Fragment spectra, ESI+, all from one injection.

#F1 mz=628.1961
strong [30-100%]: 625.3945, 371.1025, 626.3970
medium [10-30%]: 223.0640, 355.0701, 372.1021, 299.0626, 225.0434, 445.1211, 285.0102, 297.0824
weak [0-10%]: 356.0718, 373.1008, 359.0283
Reads as siloxane background ion. This scan alone may not settle the call. Retention 11.3 min.

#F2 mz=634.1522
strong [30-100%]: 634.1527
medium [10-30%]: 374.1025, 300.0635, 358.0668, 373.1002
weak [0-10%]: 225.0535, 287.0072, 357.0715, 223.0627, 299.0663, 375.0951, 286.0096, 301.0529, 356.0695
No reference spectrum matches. Tentative formulas, best first: C30H29NNaO13+ (100% of fragment height). Retention 11.3 min.

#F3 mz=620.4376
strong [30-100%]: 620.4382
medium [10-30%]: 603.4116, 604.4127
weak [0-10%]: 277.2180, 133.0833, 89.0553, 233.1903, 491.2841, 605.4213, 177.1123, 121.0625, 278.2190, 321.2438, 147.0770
[M+NH4]+ of C32H58O10; best candidate, uncertain: Igepal CA, CC(C)(C)CC(C)(C)c1ccc(OCCOCCOCCOCCOCCOCCOCCOCCOCCO)cc1. Likely class: Benzene and substituted derivatives. Retention 11.4 min.
Peak formulas, by exact mass: 177.1123: C8H17O4+ | 233.1903: C16H25O+ | 491.2841: C24H43O10+ (loss of C8H19N) | 603.4116: C32H59O10+ (loss of NH3) | 620.4382: C32H62NO10+ precursor
Candidates for C32H58O10 [M+NH4]+, with the chance of each: 0.59 Igepal CA, CC(C)(C)CC(C)(C)c1ccc(OCCOCCOCCOCCOCCOCCOCCOCCOCCO)cc1 | 0.13 CCCCCCCCc1ccc(OCCOCCOCCOCCOCCOCCOCCOCCOCCO)cc1 | 0.28 something else

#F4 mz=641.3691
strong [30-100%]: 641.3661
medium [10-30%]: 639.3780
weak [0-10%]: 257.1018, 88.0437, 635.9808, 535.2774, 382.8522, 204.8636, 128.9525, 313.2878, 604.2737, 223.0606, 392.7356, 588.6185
The ion is C32H58KO10+. Another ion of the same compound would help confirm this. Retention 11.4 min.

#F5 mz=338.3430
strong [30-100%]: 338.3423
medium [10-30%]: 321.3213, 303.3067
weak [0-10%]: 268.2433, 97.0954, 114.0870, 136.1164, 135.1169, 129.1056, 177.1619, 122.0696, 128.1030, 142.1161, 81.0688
The ion is C22H44NO+. This scan alone may not settle the call. Retention 11.4 min.

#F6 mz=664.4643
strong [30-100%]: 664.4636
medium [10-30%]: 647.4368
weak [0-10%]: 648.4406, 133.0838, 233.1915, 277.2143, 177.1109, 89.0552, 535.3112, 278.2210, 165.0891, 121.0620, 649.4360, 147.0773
[M+NH4]+ of C34H62O11; best candidate, uncertain: Oxtoxynol-10, CC(C)(C)CC(C)(C)c1ccc(OCCOCCOCCOCCOCCOCCOCCOCCOCCOCCO)cc1. Likely class: Benzene and substituted derivatives. Retention 11.4 min.
Peak formulas, by exact mass: 165.0891: C10H13O2+ | 177.1109: C8H17O4+ | 277.2143: C18H29O2+ | 535.3112: C26H47O11+ (loss of C8H19N) | 647.4368: C34H63O11+ (loss of NH3) | 664.4636: C34H66NO11+ precursor
Candidates for C34H62O11 [M+NH4]+, with the chance of each: 0.60 Oxtoxynol-10, CC(C)(C)CC(C)(C)c1ccc(OCCOCCOCCOCCOCCOCCOCCOCCOCCOCCO)cc1 | 0.10 CCCCCCCCc1ccc(OCCOCCOCCOCCOCCOCCOCCOCCOCCOCCO)cc1 | 0.04 CCCCCC(C)(C)c1ccc(OCCOCCOCCOCCOCCOCCOCCOCCOCCOCCO)cc1 | 0.26 something else

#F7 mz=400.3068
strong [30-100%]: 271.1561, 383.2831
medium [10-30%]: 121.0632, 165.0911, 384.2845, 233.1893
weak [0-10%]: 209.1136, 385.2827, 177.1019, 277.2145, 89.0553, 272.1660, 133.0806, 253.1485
The ion is C22H42NO5+. This scan alone may not settle the call. Retention 11.4 min.

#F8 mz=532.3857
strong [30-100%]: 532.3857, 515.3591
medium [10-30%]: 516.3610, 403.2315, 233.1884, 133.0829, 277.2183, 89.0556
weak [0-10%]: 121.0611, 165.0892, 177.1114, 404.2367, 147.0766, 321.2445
Likely CC(C)(C)CC(C)(C)c1ccc(OCCOCCOCCOCCOCCOCCOCCO)cc1 (C28H50O8, [M+NH4]+). Likely class: Benzene and substituted derivatives. Retention 11.4 min.
Peak formulas, by exact mass: 165.0892: C10H13O2+ | 233.1884: C16H25O+ (*CCOc1ccc(C(C)(C)CC(C)(C)C)cc1) | 403.2315: C20H35O8+ (*c1ccc(OCCOCCOCCOCCOCCOCCOCCO)cc1) | 515.3591: C28H51O8+ (loss of NH3) | 532.3857: C28H54NO8+ precursor
Candidates for C28H50O8 [M+NH4]+, with the chance of each: 0.76 CC(C)(C)CC(C)(C)c1ccc(OCCOCCOCCOCCOCCOCCOCCO)cc1 | 0.04 CCCCCC(C)(C)c1ccc(OCCOCCOCCOCCOCCOCCOCCO)cc1 | 0.20 something else

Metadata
Source: Citrus sinensis
Mass spectrometer: maXis 4G
Study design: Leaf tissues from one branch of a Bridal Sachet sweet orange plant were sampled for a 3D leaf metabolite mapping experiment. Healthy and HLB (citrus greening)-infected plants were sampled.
This injection: extract: ethanol (100%); material: leaf
Study: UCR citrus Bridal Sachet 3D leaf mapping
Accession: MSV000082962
